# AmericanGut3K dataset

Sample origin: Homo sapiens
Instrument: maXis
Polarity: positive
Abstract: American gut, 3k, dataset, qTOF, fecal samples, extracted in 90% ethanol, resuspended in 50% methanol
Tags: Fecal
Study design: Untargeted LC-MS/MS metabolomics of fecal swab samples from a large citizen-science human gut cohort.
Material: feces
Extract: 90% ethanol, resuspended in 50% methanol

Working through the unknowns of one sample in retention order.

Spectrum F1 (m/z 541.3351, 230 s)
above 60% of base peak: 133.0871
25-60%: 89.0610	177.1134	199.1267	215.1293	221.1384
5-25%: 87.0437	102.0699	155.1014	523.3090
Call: By mass alone: 87.0437 C4H7O2+. No confident formula. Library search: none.

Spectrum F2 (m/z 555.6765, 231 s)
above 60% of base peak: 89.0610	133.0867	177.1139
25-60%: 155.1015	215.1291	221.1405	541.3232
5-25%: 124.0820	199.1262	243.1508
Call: No confident formula. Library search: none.

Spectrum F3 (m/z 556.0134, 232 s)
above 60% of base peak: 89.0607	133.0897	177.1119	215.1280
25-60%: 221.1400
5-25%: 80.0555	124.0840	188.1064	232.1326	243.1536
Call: No confident formula. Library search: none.

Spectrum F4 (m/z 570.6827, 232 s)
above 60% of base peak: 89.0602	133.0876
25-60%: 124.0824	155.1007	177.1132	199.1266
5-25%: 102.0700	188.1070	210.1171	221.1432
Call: By mass alone: 89.0602 C4H9O2+. Commonly read as 89.0602 (polyethylene glycol unit), though other structures fit. No confident formula. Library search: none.

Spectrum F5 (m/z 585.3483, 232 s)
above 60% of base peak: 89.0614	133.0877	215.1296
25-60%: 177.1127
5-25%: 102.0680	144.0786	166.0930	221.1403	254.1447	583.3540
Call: Best ion formula, uncertain: C27H53O13+. This scan alone may not settle the call.

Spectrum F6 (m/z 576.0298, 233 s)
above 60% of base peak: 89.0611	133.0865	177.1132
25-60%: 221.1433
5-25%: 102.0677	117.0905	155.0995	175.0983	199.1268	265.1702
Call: No confident formula. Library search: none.

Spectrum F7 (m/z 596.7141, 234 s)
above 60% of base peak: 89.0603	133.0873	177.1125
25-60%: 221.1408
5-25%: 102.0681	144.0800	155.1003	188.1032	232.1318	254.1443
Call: By mass alone: 144.0800 C10H10N+, 89.0603 C4H9O2+. Commonly read as 89.0603 (polyethylene glycol unit), though other structures fit. No confident formula. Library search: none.

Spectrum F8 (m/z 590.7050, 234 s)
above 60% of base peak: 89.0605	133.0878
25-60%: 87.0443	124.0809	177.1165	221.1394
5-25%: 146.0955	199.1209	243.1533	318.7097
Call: By mass alone: 146.0955 C10H12N+, 89.0605 C4H9O2+, 87.0443 C4H7O2+. Commonly read as 89.0605 (polyethylene glycol unit), though other structures fit. No confident formula. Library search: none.

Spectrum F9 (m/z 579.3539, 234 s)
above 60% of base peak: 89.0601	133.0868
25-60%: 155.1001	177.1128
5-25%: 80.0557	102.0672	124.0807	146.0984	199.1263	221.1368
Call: Best ion formula, uncertain: C32H51O9+. This scan alone may not settle the call.

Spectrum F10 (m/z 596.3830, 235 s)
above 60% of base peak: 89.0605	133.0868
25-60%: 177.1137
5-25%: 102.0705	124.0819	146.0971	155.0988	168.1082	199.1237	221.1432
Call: Best ion formula, uncertain: C32H54NO9+. Another ion of the same compound would help confirm this.

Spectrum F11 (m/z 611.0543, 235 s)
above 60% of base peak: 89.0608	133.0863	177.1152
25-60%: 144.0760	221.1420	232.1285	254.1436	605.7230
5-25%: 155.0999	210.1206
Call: Best ion formula, uncertain: C25H23BrF3N4O4S+. This scan alone may not settle the call.

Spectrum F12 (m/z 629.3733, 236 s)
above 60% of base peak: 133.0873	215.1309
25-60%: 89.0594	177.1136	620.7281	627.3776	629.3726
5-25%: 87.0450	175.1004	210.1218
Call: Best ion formula, uncertain: C29H57O14+.

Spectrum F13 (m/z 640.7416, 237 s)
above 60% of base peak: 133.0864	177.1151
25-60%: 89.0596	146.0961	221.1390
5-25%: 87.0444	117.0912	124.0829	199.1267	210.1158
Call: By mass alone: 146.0961 C10H12N+, 117.0912 C6H13O2+, 89.0596 C4H9O2+, 87.0444 C4H7O2+. Commonly read as 89.0596 (polyethylene glycol unit), though other structures fit. No confident formula. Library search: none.

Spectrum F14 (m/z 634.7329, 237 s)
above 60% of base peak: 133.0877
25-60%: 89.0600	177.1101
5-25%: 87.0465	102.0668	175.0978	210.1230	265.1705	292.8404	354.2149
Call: By mass alone: 89.0600 C4H9O2+. Commonly read as 89.0600 (polyethylene glycol unit), though other structures fit. No confident formula. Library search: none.

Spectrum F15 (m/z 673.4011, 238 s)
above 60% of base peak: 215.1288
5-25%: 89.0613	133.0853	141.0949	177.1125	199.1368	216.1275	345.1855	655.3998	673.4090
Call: Best ion formula, uncertain: C31H61O15+. This scan alone may not settle the call.

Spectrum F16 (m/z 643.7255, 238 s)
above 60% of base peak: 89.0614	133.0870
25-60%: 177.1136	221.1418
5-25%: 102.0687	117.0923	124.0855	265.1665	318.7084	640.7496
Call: No confident formula. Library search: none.

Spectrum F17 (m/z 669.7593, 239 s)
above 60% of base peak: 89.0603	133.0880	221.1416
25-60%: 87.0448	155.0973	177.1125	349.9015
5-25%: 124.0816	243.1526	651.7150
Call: By mass alone: 89.0603 C4H9O2+, 87.0448 C4H7O2+. Commonly read as 89.0603 (polyethylene glycol unit), though other structures fit. No confident formula. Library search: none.

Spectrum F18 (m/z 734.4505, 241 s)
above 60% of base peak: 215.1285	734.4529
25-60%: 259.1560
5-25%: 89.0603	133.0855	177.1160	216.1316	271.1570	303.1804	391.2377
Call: Composition C33H68NO16+; not identified further. This scan alone may not settle the call. Estimated probability 0.91.
Peak formulas, by exact mass: 89.0603 C4H9O2+ | 215.1285 C11H19O4+ | 259.1560 C16H21NO2+• | 271.1570 C17H21NO2+• | 303.1804 C15H27O6+ | 734.4529 C33H68NO16+ (precursor)

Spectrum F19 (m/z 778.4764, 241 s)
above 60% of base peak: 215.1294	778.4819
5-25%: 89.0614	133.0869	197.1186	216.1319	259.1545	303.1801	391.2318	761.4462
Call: Composition C35H72NO17+; not identified further. This scan alone may not settle the call. Estimated probability 0.93.
Peak formulas, by exact mass: 215.1294 C14H17NO+• | 259.1545 C13H23O5+ | 303.1801 C15H27O6+ | 391.2318 C19H35O8+ | 778.4819 C35H72NO17+ (precursor)

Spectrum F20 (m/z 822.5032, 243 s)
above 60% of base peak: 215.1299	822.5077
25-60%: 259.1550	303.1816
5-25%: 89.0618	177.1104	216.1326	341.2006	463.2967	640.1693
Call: Best ion formula, uncertain: C37H76NO18+. This scan alone may not settle the call. Estimated probability 0.89.
Peak formulas, by exact mass: 215.1299 C14H17NO+• | 259.1550 C13H23O5+ | 303.1816 C18H25NO3+• | 822.5077 C37H76NO18+ (precursor)

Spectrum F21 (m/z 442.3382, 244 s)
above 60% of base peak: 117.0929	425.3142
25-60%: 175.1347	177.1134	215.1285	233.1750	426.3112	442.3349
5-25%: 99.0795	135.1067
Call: Best ion formula, uncertain: C21H48NO8+.

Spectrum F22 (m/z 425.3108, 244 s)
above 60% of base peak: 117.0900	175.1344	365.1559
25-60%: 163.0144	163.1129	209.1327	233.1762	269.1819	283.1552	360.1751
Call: Tentatively PPG (7), CC(O)COC(C)COC(C)COC(C)COC(C)COC(C)COC(C)CO (C21H44O8, [M+H]+).

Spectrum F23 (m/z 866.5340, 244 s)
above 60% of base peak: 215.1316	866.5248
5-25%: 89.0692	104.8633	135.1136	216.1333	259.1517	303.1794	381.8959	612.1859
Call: Composition C39H80NO19+; not identified further. This scan alone may not settle the call.

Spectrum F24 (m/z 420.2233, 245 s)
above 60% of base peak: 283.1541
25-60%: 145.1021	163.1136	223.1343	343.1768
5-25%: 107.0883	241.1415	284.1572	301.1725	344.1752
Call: Best ion formula, uncertain: C19H34NO9+.

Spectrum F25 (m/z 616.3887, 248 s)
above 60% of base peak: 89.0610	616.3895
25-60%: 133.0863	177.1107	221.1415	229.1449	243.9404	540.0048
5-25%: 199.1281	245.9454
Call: Best ion formula, uncertain: C28H58NO13+. This scan alone may not settle the call. Much of the strong signal is not assigned to this ion.

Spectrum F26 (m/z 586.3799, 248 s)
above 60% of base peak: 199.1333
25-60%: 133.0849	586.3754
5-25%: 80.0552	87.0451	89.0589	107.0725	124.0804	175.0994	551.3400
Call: C27H56NO12+; most likely C27H52O12 as [M+NH4]+. No structure assigned. This scan alone may not settle the call. Estimated probability 0.74.
Peak formulas, by exact mass: 89.0589 C4H9O2+ | 175.0994 C11H13NO+• | 199.1333 C11H19O3+ | 551.3400 C27H51O11+ (H2O + NH3 lost) | 586.3754 C27H56NO12+ (precursor)

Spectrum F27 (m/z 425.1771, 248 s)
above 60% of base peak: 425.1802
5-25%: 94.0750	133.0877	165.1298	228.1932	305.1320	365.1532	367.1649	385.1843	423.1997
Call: Best ion formula, uncertain: C19H30NaO9+. Another ion of the same compound would help confirm this.

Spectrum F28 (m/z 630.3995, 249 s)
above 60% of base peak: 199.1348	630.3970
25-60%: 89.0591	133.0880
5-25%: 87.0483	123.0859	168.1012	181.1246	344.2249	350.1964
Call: By mass alone: 89.0591 C4H9O2+. Commonly read as 89.0591 (polyethylene glycol unit), though other structures fit. No confident formula. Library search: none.

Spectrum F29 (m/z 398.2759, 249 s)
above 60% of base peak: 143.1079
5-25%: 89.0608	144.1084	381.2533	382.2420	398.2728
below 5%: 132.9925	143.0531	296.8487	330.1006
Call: Best ion formula, uncertain: C18H40NO8+. This scan alone may not settle the call.

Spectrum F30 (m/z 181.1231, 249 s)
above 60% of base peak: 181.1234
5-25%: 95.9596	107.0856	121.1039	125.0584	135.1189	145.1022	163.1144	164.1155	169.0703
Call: Composition C11H17O2+; not identified further. This scan alone may not settle the call.
